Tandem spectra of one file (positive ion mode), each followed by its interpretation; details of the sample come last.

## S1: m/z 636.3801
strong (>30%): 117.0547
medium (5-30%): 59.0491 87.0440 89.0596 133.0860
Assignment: [M+NH4]+ of C27H54O15, probably COC(=O)COCCOCCOCCOCCOCCOCCOCCOCCOCCOCCOCCOCCO. Likely class: Carboxylic acids and derivatives. (p = 0.74). RT = 473 s.
Peak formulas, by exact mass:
59.0491 = C3H7O+
87.0440 = C4H7O2+
89.0596 = C4H9O2+ (piece *CCOCCO)
117.0547 = C5H9O3+
133.0860 = C6H13O3+ (piece *CCOCCOCCO)
Possible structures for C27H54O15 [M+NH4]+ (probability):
COC(=O)COCCOCCOCCOCCOCCOCCOCCOCCOCCOCCOCCOCCO, p=74%
O=C(O)CCOCCOCCOCCOCCOCCOCCOCCOCCOCCOCCOCCOCCO, p=6%
not listed, p=20%

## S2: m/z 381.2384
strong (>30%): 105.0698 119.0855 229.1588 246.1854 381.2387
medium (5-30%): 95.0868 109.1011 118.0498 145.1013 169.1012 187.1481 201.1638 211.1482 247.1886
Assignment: Ranked ion formulas (unconfirmed): C20H33N2O5+, score 0.89. Assuming C20H33N2O5+: assigned ions: 246.1854 C16H24NO+, 229.1588 C16H21O+, 201.1638 C15H21+, 187.1481 C14H19+, 169.1012 C13H13+, 145.1013 C11H13+, 119.0855 C9H11+, 118.0498 C4H8NO3+, 109.1011 C8H13+, 105.0698 C8H9+. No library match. RT = 475 s

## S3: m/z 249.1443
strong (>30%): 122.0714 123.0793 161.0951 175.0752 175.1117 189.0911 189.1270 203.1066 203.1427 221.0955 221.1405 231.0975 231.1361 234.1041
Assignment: Ion formula probably C10H21N2O5+. This scan alone may not settle the call. RT = 490 s

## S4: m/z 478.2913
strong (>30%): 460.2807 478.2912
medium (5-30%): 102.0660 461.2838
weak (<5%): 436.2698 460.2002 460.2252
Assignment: Likely formula C25H39N3O6 ([M+H]+, ion C25H40N3O6+). (p = 0.87). RT = 477 s.
Peak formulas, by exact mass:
102.0660 = C3H8N3O+
436.2698 = C24H38NO6+
460.2807 = C25H38N3O5+
478.2912 = precursor

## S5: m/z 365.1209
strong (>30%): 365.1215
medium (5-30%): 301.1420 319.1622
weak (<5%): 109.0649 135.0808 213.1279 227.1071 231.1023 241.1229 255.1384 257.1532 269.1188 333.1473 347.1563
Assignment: Ion formula probably C16H22NaO8+. (p = 0.58). RT = 483 s.
Peak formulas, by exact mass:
109.0649 = C7H9O+
135.0808 = C9H11O+
213.1279 = C15H17O+
227.1071 = C15H15O2+
231.1023 = C14H15O3+
365.1215 = precursor

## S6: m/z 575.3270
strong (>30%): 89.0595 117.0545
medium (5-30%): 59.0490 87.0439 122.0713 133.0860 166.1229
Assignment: Tentatively COC(=O)COCCOCCOCCOCCOCCOCCOCCOCCOCCOCCOCCO (C25H50O14, [M+H]+). Likely class: Carboxylic acids and derivatives. (p = 0.67). RT = 486 s.
Peak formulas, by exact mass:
59.0490 = C3H7O+
87.0439 = C4H7O2+
89.0595 = C4H9O2+
117.0545 = C5H9O3+
133.0860 = C6H13O3+
Possible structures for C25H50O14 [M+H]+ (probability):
COC(=O)COCCOCCOCCOCCOCCOCCOCCOCCOCCOCCOCCO, p=67%
not listed, p=33%

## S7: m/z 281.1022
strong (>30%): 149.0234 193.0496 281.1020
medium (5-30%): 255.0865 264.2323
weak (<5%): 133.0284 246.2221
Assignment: Ion formula probably C14H17O6+. (p = 0.55). RT = 474 s.
Peak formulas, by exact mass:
133.0284 = C8H5O2+
149.0234 = C8H5O3+
193.0496 = C10H9O4+
255.0865 = C12H15O6+
281.1020 = precursor
Possible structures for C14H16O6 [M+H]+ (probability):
O=C1OCCOCCOCCOC(=O)c2cccc1c2, p=13%
not listed, p=87%

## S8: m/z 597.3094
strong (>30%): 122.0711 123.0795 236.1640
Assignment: Likely formula C25H50O14 ([M+Na]+, ion C25H50NaO14+). Likely class: Carboxylic acids and derivatives. Another ion of the same compound would help confirm this. (p = 0.87). RT = 483 s.
Peak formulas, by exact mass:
123.0795 = C8H11O+

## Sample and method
Source given for the study: environmental samples
Mass spectrometer: Q Exactive
Preparation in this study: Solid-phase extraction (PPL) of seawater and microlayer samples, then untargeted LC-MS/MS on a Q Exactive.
Extract: solid-phase extraction (PPL)
Setting: seaspray mesocosm
Material: total organic matter
Data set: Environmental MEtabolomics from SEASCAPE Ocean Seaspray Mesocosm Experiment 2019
